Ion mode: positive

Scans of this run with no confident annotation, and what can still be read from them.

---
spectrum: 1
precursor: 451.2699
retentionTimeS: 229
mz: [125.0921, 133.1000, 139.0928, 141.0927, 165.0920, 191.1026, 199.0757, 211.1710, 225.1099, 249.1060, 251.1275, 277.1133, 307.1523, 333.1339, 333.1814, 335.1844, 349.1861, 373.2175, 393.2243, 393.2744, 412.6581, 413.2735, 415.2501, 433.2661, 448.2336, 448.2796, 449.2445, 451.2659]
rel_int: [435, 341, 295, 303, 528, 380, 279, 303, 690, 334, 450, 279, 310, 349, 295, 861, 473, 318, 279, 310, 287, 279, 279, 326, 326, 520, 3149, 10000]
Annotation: Best ion formula, uncertain: C25H39O7+. This scan alone may not settle the call.

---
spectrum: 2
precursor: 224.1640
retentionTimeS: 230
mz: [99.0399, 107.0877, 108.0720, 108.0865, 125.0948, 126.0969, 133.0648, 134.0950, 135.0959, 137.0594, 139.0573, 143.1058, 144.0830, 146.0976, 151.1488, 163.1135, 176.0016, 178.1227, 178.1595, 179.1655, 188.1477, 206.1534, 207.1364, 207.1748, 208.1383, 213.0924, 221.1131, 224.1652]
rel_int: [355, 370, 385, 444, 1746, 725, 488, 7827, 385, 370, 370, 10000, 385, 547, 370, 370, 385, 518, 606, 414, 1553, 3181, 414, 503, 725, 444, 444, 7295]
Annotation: C13H22NO2+; most likely C13H21NO2 as [M+H]+. No structure assigned. This scan alone may not settle the call.
Peak assignments: 125.0948 C8H13O+ (C5H9NO lost); 143.1058 C8H15O2+ (C5H7N lost); 178.1227 C11H16NO+ (C2H6O lost); 178.1595 C12H20N+ (CH2O2 lost); 206.1534 C13H20NO+ (H2O lost); 224.1652 precursor

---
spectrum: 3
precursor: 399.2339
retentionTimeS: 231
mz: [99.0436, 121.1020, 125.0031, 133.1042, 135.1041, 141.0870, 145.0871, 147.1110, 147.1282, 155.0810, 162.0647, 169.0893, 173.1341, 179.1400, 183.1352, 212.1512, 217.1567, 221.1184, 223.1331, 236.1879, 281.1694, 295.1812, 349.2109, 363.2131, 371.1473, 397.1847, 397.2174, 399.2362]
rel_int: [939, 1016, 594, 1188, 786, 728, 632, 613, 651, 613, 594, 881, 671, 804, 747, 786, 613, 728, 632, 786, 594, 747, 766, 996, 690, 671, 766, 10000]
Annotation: Best ion formula, uncertain: C19H36NaO7+. This ion alone may not settle the call.

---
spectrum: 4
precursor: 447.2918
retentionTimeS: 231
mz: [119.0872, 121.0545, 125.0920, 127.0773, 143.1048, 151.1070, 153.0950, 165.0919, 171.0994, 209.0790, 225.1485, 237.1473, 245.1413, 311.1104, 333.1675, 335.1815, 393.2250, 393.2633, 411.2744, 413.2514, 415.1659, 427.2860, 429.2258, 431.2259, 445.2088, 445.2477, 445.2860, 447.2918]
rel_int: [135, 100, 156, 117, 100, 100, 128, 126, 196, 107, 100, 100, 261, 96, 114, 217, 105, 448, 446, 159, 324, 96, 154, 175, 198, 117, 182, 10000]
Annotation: Best ion formula, uncertain: C21H44NaO8+. This ion alone may not settle the call.

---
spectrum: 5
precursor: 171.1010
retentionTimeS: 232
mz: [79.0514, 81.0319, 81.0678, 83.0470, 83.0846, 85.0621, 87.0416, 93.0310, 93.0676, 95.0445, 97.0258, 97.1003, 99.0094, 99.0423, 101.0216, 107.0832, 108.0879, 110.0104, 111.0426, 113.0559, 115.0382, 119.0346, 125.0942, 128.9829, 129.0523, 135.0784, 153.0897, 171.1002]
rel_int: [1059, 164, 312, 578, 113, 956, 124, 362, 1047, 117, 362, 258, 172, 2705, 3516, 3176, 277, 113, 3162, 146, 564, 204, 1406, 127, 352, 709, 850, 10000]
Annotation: Best ion formula, uncertain: C9H15O3+. This scan alone may not settle the call.

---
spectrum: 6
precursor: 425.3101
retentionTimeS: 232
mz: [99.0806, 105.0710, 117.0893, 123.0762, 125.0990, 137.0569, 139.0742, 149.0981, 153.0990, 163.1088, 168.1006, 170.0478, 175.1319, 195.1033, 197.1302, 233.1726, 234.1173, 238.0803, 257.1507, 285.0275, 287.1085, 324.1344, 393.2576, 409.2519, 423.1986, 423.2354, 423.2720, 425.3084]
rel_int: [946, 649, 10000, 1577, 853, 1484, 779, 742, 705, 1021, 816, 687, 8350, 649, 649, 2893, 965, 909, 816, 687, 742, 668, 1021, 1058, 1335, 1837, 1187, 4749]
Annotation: Best ion formula, uncertain: C21H45O8+.

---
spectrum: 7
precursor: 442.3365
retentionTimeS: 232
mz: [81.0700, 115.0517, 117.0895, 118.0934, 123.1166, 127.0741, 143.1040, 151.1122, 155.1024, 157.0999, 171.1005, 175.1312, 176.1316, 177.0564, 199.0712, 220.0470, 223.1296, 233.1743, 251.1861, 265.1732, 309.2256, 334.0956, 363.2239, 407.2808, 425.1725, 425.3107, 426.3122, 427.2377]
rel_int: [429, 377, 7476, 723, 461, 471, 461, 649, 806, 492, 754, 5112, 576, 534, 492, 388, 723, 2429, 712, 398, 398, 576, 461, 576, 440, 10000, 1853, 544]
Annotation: Best ion formula, uncertain: C21H48NO8+. This scan alone may not settle the call.

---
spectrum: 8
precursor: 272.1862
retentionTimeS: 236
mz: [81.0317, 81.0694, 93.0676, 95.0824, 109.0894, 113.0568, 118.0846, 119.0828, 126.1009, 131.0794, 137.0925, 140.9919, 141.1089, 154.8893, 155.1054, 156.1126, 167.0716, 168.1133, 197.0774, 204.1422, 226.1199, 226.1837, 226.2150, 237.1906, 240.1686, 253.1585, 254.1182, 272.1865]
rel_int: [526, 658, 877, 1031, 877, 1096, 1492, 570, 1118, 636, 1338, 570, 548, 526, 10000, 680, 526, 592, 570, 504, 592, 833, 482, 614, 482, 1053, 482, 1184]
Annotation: Best ion formula, uncertain: C14H26NO4+.
Peak assignments: 81.0694 C6H9+ (C8H17NO4 lost); 155.1054 C9H15O2+ (C5H11NO2 lost); 272.1865 precursor

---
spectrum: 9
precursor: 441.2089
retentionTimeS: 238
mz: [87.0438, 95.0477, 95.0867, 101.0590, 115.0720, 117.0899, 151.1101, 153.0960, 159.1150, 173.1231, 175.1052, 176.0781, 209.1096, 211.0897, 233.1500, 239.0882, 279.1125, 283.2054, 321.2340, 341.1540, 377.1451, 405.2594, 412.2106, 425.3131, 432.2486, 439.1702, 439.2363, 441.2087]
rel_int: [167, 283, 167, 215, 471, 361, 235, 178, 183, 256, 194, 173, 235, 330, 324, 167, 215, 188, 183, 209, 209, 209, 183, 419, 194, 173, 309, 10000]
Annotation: Best ion formula, uncertain: C20H34NaO9+. This ion alone may not settle the call.

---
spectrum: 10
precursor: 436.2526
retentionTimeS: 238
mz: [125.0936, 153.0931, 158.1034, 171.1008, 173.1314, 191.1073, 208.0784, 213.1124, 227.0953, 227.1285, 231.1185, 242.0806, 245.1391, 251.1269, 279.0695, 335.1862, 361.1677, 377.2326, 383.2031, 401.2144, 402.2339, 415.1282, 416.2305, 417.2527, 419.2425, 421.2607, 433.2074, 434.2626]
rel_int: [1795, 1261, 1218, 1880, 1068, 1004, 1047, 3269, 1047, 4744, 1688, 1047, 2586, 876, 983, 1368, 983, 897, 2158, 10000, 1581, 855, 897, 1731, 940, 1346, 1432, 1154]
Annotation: Best ion formula, uncertain: C20H38NO9+. This scan alone may not settle the call.

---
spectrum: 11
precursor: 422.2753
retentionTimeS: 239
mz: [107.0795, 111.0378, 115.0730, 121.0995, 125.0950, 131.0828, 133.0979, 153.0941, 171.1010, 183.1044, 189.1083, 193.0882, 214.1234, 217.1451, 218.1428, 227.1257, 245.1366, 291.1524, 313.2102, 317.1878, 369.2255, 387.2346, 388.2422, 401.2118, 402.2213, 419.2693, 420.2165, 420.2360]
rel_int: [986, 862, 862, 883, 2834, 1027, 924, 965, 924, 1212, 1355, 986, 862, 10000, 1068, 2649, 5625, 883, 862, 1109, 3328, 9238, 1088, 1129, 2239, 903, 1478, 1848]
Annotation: Best ion formula, uncertain: C20H40NO8+. This ion alone may not settle the call.

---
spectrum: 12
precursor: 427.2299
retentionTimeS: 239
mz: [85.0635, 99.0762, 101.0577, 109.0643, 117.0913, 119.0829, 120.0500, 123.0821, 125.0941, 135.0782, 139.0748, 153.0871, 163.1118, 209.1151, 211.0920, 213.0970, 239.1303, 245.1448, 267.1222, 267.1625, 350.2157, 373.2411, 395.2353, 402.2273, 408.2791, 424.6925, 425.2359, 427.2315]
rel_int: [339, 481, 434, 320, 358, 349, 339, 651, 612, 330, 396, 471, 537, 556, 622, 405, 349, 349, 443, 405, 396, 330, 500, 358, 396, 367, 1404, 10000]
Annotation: Best ion formula, uncertain: C20H36NaO8+. This scan alone may not settle the call.

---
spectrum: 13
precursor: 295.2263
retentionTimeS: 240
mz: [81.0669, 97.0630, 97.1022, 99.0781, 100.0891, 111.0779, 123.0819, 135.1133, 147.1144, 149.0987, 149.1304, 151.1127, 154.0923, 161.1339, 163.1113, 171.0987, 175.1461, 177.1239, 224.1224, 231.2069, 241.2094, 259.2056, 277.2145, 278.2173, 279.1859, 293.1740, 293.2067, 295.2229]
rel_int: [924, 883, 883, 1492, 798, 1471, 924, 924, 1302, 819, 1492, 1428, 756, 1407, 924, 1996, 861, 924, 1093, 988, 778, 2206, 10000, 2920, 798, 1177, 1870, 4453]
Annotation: Ion formula C18H31O3+; adduct and structure open.

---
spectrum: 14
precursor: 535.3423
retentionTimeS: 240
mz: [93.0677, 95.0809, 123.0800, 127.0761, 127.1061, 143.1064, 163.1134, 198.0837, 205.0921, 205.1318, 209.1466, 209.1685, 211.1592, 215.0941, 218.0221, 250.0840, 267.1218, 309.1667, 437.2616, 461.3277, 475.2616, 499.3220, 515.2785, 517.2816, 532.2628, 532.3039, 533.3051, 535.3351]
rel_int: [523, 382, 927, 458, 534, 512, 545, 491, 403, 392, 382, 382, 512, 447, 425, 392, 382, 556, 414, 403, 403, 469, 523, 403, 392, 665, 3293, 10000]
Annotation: Precursor loses 2 H2O to 499.3220. Fragments with one fitting formula: 143.1064 C8H15O2+, 123.0800 C8H11O+. Formula: undetermined. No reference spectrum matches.

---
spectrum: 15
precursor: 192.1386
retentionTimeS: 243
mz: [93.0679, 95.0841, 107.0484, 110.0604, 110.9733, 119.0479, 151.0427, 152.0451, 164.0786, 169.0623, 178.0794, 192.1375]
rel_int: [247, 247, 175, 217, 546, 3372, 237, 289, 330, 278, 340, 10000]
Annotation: Best ion formula, uncertain: C12H18NO+.
Peak assignments: 107.0484 C7H7O+ (C5H11N lost); 110.0604 C6H8NO+ (C6H10 lost); 119.0479 C8H7O+ (C4H11N lost); 192.1375 precursor

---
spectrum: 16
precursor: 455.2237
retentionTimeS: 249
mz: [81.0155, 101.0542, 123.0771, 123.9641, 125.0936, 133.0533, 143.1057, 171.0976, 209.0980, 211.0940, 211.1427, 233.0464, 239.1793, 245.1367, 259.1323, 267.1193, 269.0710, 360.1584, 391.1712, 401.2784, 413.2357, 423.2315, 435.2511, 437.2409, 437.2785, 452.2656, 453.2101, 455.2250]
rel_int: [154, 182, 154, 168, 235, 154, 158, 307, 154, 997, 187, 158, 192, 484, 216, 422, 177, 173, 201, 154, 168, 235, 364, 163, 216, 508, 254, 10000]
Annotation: Best ion formula, uncertain: C21H36NaO9+. This ion alone may not settle the call.

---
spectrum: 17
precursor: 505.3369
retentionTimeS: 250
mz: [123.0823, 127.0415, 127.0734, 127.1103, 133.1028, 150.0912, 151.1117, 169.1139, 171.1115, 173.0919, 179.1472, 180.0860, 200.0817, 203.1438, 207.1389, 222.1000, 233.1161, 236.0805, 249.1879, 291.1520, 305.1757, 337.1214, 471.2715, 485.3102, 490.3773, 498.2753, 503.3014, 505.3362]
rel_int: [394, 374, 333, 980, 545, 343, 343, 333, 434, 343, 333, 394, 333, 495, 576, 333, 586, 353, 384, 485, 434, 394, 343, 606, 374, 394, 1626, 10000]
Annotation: Fragments with one fitting formula: 173.0919 C7H13N2O3+, 151.1117 C10H15O+, 150.0912 C9H12NO+. Formula: undetermined. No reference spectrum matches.

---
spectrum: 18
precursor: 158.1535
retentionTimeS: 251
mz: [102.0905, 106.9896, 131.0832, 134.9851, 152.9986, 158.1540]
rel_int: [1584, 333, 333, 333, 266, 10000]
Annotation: C9H20NO+; most likely C9H19NO as [M+H]+. No structure assigned.
Peak assignments: 102.0905 C5H12NO+ (C4H8 lost); 158.1540 precursor

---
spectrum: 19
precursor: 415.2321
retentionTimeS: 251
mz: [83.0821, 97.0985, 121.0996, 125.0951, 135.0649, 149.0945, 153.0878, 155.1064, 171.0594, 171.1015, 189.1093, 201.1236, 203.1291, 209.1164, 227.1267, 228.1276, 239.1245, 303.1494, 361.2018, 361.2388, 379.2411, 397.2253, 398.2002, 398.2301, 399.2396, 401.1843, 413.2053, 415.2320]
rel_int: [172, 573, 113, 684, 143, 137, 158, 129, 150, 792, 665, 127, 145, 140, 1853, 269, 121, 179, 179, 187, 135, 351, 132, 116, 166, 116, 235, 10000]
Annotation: Best ion formula, uncertain: C21H35O8+.
Peak assignments: 125.0951 C8H13O+; 135.0649 C5H11O4+; 155.1064 C9H15O2+; 171.1015 C9H15O3+; 209.1164 C12H17O3+; 227.1267 C12H19O4+ (C9H16O4 lost); 361.2018 C21H29O5+ (3 H2O lost); 415.2320 precursor
